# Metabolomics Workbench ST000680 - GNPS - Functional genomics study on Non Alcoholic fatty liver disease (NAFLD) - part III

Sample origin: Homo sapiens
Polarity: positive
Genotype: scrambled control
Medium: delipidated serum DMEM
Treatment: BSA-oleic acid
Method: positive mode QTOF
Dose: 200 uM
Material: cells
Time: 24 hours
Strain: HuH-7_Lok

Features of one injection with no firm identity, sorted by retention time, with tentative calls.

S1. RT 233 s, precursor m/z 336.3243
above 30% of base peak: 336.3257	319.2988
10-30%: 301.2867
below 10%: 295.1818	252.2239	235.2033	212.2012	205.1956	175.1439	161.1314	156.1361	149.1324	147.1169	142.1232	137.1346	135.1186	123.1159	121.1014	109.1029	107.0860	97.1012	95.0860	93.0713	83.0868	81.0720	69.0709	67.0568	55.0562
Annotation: Tentative composition C22H42NO+. This scan alone may not settle the call.

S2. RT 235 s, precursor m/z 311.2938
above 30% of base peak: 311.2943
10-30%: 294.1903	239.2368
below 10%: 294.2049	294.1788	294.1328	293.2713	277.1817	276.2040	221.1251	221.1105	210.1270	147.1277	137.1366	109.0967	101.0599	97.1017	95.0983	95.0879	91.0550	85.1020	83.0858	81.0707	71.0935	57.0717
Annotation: Assigned ions: 239.2368 C16H31O+, 101.0599 C5H9O2+, 91.0550 C7H7+, 85.1020 C6H13+, 83.0858 C6H11+, 81.0707 C6H9+. Likely formula C20H38O2 ([M+H]+, ion C20H39O2+).

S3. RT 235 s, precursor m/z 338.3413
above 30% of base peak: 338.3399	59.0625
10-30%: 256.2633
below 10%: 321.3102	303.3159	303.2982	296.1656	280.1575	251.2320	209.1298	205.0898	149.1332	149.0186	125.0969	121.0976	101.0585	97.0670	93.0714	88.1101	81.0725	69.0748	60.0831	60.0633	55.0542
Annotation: Tentative composition C22H44NO+. The call may need more than this one scan.

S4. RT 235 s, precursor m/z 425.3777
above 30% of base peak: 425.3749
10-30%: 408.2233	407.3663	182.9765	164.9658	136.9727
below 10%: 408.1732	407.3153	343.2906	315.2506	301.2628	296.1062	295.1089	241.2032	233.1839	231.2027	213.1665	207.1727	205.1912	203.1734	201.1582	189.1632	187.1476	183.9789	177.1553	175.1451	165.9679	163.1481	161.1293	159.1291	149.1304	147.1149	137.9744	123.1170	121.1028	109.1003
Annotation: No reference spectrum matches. No confident formula. Losses from the precursor: H2O to 407.3663. Small ions: 163.1481 C12H19+, 123.1170 C9H15+, 109.1003 C8H13+.

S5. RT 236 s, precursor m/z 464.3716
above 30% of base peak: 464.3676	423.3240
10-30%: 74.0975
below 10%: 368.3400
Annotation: Tentative composition C28H50NO4+. This scan alone may not settle the call. Some main peaks are unassigned, so the spectrum may be mixed.

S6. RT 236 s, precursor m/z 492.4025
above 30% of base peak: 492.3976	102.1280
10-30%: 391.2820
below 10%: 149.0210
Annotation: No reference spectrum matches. Ranked ion formulas (unconfirmed): C30H54NO4+ (44% of fragment height). Top candidate: [M+H]+ of C30H53NO4. If C30H54NO4+: peaks explained: 391.2820 C24H39O4+, 102.1280 C6H16N+.

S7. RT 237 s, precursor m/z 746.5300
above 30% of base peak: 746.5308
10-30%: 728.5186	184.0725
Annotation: Tentatively the lipid PC 32:2;O (C40H76NO9P, [M+H]+). This scan alone may not settle the call.

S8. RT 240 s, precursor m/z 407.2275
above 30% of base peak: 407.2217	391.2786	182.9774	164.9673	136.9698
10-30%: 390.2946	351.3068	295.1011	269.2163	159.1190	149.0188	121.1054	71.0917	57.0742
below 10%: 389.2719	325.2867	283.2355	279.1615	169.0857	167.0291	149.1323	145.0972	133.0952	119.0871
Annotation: Tentative composition C20H39O4S2+. This scan alone may not settle the call.

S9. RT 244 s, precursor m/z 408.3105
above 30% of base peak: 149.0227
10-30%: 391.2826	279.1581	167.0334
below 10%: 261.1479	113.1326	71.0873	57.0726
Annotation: Assigned ions: 391.2826 C24H39O4+, 167.0334 C8H7O4+, 149.0227 C8H5O3+. Likely formula C24H38O4 ([M+NH4]+, ion C24H42NO4+). Likely class: Benzene and substituted derivatives.
Chance of each structure for C24H38O4 [M+NH4]+: 30% Bis(2-ethylhexyl) terephthalate, CCCCC(CC)COC(=O)c1ccc(C(=O)OCC(CC)CCCC)cc1; 9% bis(2-ethylhexyl) benzene-1,3-dicarboxylate, CCCCC(CC)COC(=O)c1cccc(C(=O)OCC(CC)CCCC)c1; 6% dioctyl benzene-1,4-dicarboxylate, CCCCCCCCOC(=O)c1ccc(C(=O)OCCCCCCCC)cc1; 4% bis(6-methylheptyl) benzene-1,3-dicarboxylate, CC(C)CCCCCOC(=O)c1cccc(C(=O)OCCCCCC(C)C)c1; 4% dioctyl benzene-1,3-dicarboxylate, CCCCCCCCOC(=O)c1cccc(C(=O)OCCCCCCCC)c1; 47% none of these

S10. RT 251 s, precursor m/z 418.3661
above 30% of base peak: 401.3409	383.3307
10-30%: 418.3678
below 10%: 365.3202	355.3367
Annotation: [M+NH4]+ of C27H44O2; best candidate, uncertain: 7-Oxocholesterol, CC(C)CCCC(C)C1CCC2C3C(=O)C=C4CC(O)CCC4(C)C3CCC12C. Likely class: Steroids and steroid derivatives.
Chance of each structure for C27H44O2 [M+NH4]+: 53% 7-Oxocholesterol, CC(C)CCCC(C)C1CCC2C3C(=O)C=C4CC(O)CCC4(C)C3CCC12C; 11% CC(C)CCCC(C)C1CCC2C3CC(O)C4=CC(=O)CCC4(C)C3CCC12C; 6% CC(C)CCCC(C)C1CCC2C3CCC45OC4C(=O)CCC5(C)C3CCC12C; 3% CC(C)CCCC(C)C1CCC2C3CC(O)=C4CC5OC5CC4(C)C3CCC12C; 27% none of these

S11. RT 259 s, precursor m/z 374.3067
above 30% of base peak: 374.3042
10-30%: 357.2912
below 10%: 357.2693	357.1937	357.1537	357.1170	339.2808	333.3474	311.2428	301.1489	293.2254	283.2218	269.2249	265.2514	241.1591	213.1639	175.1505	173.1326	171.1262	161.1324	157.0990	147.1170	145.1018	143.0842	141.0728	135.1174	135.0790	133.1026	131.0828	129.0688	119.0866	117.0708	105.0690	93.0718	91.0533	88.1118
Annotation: Tentative composition C24H40NO2+. This scan alone may not settle the call.

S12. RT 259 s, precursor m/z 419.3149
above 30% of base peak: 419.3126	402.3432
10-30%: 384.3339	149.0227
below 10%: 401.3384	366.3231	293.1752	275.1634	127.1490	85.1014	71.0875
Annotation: The ion is C26H43O4+. This scan alone may not settle the call. Some main peaks are unassigned, so the spectrum may be mixed.

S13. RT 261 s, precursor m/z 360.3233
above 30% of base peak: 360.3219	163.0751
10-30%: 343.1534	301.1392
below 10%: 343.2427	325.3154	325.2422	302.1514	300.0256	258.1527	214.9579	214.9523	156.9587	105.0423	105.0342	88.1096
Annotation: The ion is C22H43NNaO+. Another ion of the same compound would help confirm this.

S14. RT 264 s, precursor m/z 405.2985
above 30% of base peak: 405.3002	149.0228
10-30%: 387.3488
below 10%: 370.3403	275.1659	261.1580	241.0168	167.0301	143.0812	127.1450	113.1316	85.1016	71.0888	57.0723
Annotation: Tentative composition C25H41O4+. This scan alone may not settle the call.

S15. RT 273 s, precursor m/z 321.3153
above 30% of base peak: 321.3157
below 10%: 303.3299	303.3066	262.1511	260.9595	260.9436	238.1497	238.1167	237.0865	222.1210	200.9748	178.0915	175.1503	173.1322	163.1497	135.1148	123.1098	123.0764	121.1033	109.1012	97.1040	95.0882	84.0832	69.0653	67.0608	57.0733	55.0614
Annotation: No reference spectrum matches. No confident formula. Losses from the precursor: H2O to 303.3066. Small ions: 109.1012 C8H13+.

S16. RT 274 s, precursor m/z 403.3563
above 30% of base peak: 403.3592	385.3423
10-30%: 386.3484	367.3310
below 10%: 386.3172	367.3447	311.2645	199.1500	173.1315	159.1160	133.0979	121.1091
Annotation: The ion is C27H47O2+. This scan alone may not settle the call.
